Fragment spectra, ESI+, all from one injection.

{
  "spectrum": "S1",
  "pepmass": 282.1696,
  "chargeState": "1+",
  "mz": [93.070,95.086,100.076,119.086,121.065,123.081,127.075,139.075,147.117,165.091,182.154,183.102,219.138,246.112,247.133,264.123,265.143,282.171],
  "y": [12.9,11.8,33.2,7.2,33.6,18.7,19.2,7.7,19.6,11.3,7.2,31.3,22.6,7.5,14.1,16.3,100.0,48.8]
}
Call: The ion is C15H24NO4+. RT = 265 s.
Annotated peaks: 282.171 C15H24NO4+ precursor | 247.133 C15H19O3+ | 219.138 C14H19O2+ | 183.102 C10H15O3+ | 182.154 C11H20NO+ | 165.091 C10H13O2+ | 147.117 C11H15+ | 139.075 C8H11O2+ | 127.075 C7H11O2+ | 123.081 C8H11O+ | 121.065 C8H9O+ | 119.086 C9H11+ | 100.076 C5H10NO+ | 95.086 C7H11+ | 93.070 C7H9+

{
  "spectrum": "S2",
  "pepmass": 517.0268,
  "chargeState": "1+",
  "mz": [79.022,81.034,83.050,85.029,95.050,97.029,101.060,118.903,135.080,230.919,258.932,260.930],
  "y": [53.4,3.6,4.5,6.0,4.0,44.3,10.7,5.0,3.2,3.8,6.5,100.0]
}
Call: By mass alone: 101.060 C5H9O2+, 97.029 C5H5O2+, 85.029 C4H5O2+. No formula scored well. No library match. RT = 293 s

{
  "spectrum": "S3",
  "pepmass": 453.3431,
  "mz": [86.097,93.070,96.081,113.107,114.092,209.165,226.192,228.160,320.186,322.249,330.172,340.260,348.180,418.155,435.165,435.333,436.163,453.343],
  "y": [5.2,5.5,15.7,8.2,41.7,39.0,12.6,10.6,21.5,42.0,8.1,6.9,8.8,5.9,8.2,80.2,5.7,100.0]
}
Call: The ion is C24H45N4O4+. RT = 265 s

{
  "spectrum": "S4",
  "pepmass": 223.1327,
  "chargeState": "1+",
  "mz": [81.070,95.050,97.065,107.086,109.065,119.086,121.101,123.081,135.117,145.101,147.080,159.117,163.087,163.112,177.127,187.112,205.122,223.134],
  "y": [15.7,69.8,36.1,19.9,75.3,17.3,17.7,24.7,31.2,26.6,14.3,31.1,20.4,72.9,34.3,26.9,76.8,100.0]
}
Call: The ion is C13H19O3+. RT = 222 s.
Annotated peaks: 223.134 C13H19O3+ precursor | 187.112 C13H15O+ | 177.127 C12H17O+ | 163.112 C11H15O+ | 159.117 C12H15+ | 147.080 C10H11O+ | 145.101 C11H13+ | 135.117 C10H15+ | 123.081 C8H11O+ | 119.086 C9H11+ | 109.065 C7H9O+ | 107.086 C8H11+ | 97.065 C6H9O+ | 95.050 C6H7O+ | 81.070 C6H9+

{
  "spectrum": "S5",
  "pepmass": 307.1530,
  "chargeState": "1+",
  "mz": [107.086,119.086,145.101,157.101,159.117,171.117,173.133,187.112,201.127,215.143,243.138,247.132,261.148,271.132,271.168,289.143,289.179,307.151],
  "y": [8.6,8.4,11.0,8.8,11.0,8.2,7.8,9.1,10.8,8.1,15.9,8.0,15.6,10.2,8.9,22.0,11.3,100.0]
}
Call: Precursor loses H2O to 289.143, CH2O2 to 261.148, CH2O2 + H2O to 243.138, C6H10O5 to 145.101. By mass alone: 173.133 C13H17+, 171.117 C13H15+, 145.101 C11H13+, 119.086 C9H11+, 107.086 C8H11+. No formula scored well. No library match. RT = 353 s

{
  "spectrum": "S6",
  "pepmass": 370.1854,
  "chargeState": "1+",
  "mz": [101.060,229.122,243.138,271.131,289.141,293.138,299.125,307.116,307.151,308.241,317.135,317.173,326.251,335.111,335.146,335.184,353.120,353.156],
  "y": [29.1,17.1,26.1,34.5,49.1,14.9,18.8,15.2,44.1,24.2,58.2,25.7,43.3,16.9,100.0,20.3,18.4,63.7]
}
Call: Best ion formula, uncertain: C18H28NO7+. This spectrum alone may not be enough to confirm it. RT = 312 s

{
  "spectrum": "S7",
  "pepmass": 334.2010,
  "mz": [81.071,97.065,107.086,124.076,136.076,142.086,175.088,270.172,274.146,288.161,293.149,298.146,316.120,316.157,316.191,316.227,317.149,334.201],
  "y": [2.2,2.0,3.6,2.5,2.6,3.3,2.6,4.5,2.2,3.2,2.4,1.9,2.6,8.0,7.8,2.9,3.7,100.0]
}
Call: The ion is C19H28NO4+. RT = 281 s.
Annotated peaks: 334.201 C19H28NO4+ precursor | 316.191 C19H26NO3+ | 288.161 C17H22NO3+ | 142.086 C7H12NO2+ | 136.076 C8H10NO+ | 124.076 C7H10NO+ | 107.086 C8H11+ | 97.065 C6H9O+ | 81.071 C6H9+

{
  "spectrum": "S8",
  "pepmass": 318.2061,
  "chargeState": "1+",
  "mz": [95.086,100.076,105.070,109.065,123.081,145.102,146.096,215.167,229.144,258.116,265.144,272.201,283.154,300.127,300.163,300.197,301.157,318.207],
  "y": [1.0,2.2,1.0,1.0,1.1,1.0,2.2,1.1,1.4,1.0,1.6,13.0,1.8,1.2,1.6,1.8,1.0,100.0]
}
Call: The ion is C19H28NO3+. RT = 300 s

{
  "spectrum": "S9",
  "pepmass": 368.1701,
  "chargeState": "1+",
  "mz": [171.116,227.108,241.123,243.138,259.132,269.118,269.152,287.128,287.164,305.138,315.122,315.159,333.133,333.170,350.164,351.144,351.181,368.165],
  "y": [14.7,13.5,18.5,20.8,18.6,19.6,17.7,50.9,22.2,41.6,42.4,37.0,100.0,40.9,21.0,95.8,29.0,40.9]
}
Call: Ion C18H26NO7+, likely [M+NH4]+ of C18H22O7; structure open. RT = 279 s.
Annotated peaks: 351.144 C18H23O7+ | 305.138 C17H21O5+ | 287.128 C17H19O4+ | 269.118 C17H17O3+ | 243.138 C16H19O2+ | 241.123 C16H17O2+ | 227.108 C15H15O2+ | 171.116 C13H15+

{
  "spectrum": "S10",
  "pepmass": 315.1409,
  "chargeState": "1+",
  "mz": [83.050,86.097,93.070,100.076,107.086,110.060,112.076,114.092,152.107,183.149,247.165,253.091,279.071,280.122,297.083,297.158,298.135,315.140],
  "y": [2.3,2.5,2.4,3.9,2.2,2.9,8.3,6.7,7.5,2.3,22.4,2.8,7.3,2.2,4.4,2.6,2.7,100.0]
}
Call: By mass alone: 114.092 C6H12NO+, 112.076 C6H10NO+, 110.060 C6H8NO+, 107.086 C8H11+, 100.076 C5H10NO+, 93.070 C7H9+, 86.097 C5H12N+, 83.050 C5H7O+. No formula scored well. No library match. RT = 223 s

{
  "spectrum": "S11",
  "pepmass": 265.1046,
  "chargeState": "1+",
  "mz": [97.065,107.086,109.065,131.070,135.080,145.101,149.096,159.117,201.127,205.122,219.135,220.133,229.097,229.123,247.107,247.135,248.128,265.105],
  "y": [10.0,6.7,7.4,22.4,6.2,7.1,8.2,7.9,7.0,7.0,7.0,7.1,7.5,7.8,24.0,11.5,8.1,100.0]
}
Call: Best ion formula, uncertain: C12H18NaO5+. Another ion of the same compound would help confirm this. RT = 280 s.
Annotated peaks: 265.105 C12H18NaO5+ precursor | 149.096 C10H13O+ | 145.101 C11H13+ | 135.080 C9H11O+ | 131.070 C6H11O3+ | 109.065 C7H9O+ | 107.086 C8H11+ | 97.065 C6H9O+

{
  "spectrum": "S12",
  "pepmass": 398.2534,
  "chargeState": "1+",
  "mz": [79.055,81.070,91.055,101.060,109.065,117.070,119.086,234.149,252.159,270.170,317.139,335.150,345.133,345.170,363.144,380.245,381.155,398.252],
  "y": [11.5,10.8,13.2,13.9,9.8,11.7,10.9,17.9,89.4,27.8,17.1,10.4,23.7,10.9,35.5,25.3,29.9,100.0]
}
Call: Best ion formula, uncertain: C21H36NO6+. This scan alone may not settle the call. RT = 258 s.
Annotated peaks: 398.252 C21H36NO6+ precursor | 380.245 C21H34NO5+ | 270.170 C14H24NO4+ | 252.159 C14H22NO3+ | 234.149 C14H20NO2+ | 119.086 C9H11+ | 117.070 C9H9+ | 109.065 C7H9O+ | 101.060 C5H9O2+ | 91.055 C7H7+ | 81.070 C6H9+ | 79.055 C6H7+

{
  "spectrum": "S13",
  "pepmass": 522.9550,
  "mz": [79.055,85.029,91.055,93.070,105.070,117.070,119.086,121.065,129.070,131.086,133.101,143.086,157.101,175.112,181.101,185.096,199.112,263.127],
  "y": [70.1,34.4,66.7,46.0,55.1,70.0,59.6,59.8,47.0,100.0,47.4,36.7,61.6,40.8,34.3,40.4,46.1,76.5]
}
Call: By mass alone: 157.101 C12H13+, 143.086 C11H11+, 131.086 C10H11+, 129.070 C10H9+, 121.065 C8H9O+, 119.086 C9H11+, 117.070 C9H9+, 105.070 C8H9+, 93.070 C7H9+, 91.055 C7H7+, 85.029 C4H5O2+, 79.055 C6H7+. No formula scored well. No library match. RT = 348 s

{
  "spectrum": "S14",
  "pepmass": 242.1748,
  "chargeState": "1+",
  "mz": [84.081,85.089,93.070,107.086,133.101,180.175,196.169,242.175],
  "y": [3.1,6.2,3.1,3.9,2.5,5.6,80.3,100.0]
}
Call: Ion C13H24NO3+, likely [M+H]+ of C13H23NO3; structure open. RT = 224 s.
Annotated peaks: 242.175 C13H24NO3+ precursor | 196.169 C12H22NO+ | 180.175 C12H22N+ | 107.086 C8H11+

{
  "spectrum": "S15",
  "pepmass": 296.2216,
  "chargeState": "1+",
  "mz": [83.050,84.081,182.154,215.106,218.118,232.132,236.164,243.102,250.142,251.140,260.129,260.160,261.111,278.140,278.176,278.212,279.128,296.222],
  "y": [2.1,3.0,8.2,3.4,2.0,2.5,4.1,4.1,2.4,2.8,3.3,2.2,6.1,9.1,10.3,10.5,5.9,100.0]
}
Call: Best ion formula, uncertain: C17H30NO3+. RT = 226 s

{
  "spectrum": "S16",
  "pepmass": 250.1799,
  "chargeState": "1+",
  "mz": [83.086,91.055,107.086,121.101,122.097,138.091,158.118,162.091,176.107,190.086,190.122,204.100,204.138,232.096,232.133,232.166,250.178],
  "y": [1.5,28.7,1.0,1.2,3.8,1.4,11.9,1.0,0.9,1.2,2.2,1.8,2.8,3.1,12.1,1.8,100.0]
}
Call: By mass alone: 158.118 C8H16NO2+, 122.097 C8H12N+, 91.055 C7H7+, 83.086 C6H11+. No formula scored well. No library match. RT = 218 s

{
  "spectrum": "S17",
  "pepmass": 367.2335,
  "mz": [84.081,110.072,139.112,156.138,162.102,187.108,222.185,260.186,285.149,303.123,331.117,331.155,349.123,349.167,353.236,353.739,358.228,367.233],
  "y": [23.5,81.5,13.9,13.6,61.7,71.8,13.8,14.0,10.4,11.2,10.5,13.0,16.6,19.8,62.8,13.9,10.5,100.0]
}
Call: By mass alone: 162.102 C9H12N3+, 156.138 C9H18NO+, 110.072 C5H8N3+, 84.081 C5H10N+. No formula scored well. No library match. RT = 254 s

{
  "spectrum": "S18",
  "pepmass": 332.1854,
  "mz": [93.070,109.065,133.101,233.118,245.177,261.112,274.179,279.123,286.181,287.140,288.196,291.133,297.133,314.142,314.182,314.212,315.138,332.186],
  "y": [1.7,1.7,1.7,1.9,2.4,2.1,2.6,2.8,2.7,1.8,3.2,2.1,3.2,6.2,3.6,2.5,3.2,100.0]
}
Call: Best ion formula, uncertain: C19H26NO4+. RT = 231 s.
Annotated peaks: 332.186 C19H26NO4+ precursor | 288.196 C18H26NO2+ | 286.181 C18H24NO2+ | 261.112 C15H17O4+ | 233.118 C14H17O3+ | 109.065 C7H9O+ | 93.070 C7H9+

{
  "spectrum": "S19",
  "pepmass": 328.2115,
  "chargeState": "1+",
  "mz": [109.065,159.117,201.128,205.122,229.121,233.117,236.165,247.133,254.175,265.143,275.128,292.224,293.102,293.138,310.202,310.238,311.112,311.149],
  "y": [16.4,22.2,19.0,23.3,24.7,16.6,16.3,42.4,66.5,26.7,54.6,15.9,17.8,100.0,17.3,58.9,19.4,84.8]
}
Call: Best ion formula, uncertain: C17H30NO5+. RT = 279 s

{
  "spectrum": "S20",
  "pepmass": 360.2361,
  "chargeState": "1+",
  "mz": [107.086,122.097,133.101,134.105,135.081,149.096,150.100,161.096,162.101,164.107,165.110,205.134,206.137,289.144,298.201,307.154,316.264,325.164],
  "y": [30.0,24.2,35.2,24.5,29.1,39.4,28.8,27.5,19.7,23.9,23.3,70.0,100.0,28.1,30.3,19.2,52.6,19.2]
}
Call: Best ion formula, uncertain: C21H31N2O3+. The selected precursor is its M+1 isotope peak. RT = 332 s

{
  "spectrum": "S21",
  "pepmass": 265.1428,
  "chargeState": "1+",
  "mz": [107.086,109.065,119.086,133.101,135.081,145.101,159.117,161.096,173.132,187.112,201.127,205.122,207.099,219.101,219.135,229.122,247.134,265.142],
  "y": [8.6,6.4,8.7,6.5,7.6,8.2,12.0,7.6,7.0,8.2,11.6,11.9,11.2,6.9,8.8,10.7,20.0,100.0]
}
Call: Precursor loses H2O to 247.134, 2 H2O to 229.122, C2H4O2 to 205.122, CH2O2 + H2O to 201.127. By mass alone: 161.096 C11H13O+, 159.117 C12H15+, 145.101 C11H13+, 135.081 C9H11O+, 119.086 C9H11+, 109.065 C7H9O+, 107.086 C8H11+. No formula scored well. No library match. RT = 315 s

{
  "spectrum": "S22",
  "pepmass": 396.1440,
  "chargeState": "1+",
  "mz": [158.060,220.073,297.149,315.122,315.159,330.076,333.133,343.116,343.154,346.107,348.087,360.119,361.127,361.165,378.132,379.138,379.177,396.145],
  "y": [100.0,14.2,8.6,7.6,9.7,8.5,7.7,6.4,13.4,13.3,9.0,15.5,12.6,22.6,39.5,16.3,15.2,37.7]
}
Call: Ion C22H22NO6+, likely [M+H]+ of C22H21NO6; structure open. RT = 291 s

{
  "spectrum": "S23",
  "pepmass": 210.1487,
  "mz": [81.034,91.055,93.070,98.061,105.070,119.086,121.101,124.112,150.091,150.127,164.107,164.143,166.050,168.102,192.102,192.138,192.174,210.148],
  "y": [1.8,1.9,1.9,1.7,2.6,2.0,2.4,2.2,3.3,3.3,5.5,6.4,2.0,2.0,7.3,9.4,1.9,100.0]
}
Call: The ion is C12H20NO2+. RT = 214 s.
Annotated peaks: 210.148 C12H20NO2+ precursor | 168.102 C9H14NO2+ | 164.143 C11H18N+ | 164.107 C10H14NO+ | 150.127 C10H16N+ | 150.091 C9H12NO+ | 124.112 C8H14N+ | 119.086 C9H11+ | 105.070 C8H9+ | 98.061 C5H8NO+ | 93.070 C7H9+ | 91.055 C7H7+ | 81.034 C5H5O+

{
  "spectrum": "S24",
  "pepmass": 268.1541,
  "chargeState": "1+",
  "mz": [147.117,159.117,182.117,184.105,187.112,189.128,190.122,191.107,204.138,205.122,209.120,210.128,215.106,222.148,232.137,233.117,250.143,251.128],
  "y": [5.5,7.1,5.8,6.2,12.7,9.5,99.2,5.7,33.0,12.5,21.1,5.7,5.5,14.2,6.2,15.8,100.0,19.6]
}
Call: Ion C14H22NO4+, likely [M+H]+ of C14H21NO4; structure open. RT = 322 s.
Annotated peaks: 251.128 C14H19O4+ | 233.117 C14H17O3+ | 205.122 C13H17O2+ | 204.138 C13H18NO+ | 191.107 C12H15O2+ | 190.122 C12H16NO+ | 189.128 C13H17O+ | 187.112 C13H15O+ | 182.117 C10H16NO2+ | 159.117 C12H15+ | 147.117 C11H15+

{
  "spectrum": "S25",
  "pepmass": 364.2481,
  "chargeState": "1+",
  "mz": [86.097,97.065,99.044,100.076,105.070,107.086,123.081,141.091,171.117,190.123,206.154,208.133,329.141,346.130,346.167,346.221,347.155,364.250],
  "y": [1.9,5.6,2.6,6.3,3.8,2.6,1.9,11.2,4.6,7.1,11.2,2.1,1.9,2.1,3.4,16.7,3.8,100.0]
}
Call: The ion is C21H34NO4+. RT = 269 s.
Annotated peaks: 364.250 C21H34NO4+ precursor | 208.133 C12H18NO2+ | 206.154 C13H20NO+ | 190.123 C12H16NO+ | 171.117 C13H15+ | 141.091 C8H13O2+ | 123.081 C8H11O+ | 107.086 C8H11+ | 105.070 C8H9+ | 100.076 C5H10NO+ | 99.044 C5H7O2+ | 97.065 C6H9O+ | 86.097 C5H12N+

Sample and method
Source given for the study: environmental samples
Mass spectrometer: Q Exactive
Preparation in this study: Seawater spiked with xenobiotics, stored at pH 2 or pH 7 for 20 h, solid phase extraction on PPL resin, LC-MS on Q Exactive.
Study design: Twenty-five common xenobiotics were spiked at several amounts into coastal seawater and stored at pH 2 or pH 7 for 20 h. Samples were then extracted on PPL resin to test extraction efficiency and possible hydrolytic degradation.
Sample metadata: time: 20 h; material: seawater extracted on PPL resin; storage ph: 7; dose: 0 ng; setting: coastal seawater pier; treatment: xenobiotic mix spike
Title: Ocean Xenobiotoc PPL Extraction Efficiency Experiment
